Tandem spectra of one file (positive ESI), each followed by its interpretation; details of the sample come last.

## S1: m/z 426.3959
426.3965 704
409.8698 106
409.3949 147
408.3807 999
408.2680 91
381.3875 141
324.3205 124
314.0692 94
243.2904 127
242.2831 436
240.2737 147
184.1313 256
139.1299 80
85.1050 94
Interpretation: The ion is C26H52NO3+. A better scan would help confirm this. Eluted at 7.7 min.

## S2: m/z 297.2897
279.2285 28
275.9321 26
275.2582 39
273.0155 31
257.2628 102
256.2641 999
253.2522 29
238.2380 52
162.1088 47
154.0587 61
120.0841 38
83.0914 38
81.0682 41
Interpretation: The ion is C18H37N2O+. A better scan would help confirm this. Confidence 0.91. Eluted at 7.8 min.

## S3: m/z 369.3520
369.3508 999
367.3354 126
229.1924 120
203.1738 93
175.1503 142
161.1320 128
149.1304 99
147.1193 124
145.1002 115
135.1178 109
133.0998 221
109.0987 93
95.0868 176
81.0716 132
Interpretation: The ion is C27H45+. Eluted at 7.8 min.

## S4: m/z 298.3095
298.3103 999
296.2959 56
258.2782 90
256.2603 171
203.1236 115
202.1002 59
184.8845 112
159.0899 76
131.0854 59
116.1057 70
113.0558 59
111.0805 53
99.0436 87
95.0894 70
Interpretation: The ion is C19H40NO+. A better scan would help confirm this. Eluted at 7.8 min.

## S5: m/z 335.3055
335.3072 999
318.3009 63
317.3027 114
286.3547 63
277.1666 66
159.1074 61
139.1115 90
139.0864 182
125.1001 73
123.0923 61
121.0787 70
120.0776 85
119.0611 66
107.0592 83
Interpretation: Ion formula probably C21H39N2O+. A better scan would help confirm this. Eluted at 7.8 min.

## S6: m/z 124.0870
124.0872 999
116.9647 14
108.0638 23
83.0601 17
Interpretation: The ion is C6H10N3+. Eluted at 7.9 min.

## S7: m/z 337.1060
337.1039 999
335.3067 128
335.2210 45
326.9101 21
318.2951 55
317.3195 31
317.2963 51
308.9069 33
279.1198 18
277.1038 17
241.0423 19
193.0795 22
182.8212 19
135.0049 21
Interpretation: Ion formula probably C18H18NaO5+. A better scan would help confirm this. Eluted at 8.0 min.

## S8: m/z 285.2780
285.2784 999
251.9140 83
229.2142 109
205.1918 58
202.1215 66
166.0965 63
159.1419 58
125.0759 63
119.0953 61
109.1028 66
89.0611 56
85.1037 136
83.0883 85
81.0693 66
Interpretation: The ion is C18H37O2+. A better scan would help confirm this. Eluted at 8.0 min.

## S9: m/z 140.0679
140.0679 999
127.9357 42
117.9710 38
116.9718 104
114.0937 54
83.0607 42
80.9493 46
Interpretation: Ion formula probably C5H11NNaO2+. A better scan would help confirm this. Eluted at 8.0 min.

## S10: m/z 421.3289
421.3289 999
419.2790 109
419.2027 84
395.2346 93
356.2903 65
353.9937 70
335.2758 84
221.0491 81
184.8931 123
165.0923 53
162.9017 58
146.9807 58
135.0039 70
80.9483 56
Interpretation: Ion formula probably C24H46NaO4+. Eluted at 8.1 min.

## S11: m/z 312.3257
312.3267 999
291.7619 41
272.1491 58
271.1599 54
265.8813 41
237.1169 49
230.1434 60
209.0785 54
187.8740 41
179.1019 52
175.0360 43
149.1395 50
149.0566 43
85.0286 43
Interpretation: Ion formula probably C20H42NO+. A better scan would help confirm this. Eluted at 8.2 min.

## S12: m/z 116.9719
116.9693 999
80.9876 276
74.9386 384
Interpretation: Reads as inorganic or metal-containing ion. A better scan would help confirm this. Confidence 0.67. Eluted at 8.2 min.

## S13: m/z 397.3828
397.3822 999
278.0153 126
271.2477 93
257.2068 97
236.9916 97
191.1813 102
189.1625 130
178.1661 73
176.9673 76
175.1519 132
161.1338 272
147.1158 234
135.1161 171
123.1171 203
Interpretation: Fragments: 161.1338 C12H17+, 123.1171 C9H15+. Ion formula probably C29H49+. Eluted at 8.2 min.

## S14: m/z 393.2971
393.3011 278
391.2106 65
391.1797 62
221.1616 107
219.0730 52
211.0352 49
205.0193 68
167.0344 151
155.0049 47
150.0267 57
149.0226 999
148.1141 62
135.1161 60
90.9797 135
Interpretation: Ion formula probably C22H42NaO4+. This ion alone may not settle the call. Eluted at 8.2 min.

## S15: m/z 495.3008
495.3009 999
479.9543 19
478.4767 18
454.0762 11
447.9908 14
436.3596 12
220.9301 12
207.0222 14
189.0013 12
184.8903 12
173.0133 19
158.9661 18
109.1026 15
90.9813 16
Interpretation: Ion formula probably C29H45NaO3P+. This ion alone may not settle the call. Eluted at 8.2 min.

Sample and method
Source: Homo sapiens
Instrument: impact
Study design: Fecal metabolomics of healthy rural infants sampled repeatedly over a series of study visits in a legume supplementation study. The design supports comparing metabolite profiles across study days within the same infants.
Preparation in this study: Dry fecal swabs extracted with ethanol-water (9:1), internal standards sulfamethizole and sulfachloropyridazine; C18 reverse-phase UHPLC, Bruker Maxis Impact HD, ESI positive LC-MS/MS.
Method: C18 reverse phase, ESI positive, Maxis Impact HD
Clinical group: healthy
Time: day 2
Material: feces
Extract: ethanol-water (9:1)
Title: Malawi Legume Study
Accession: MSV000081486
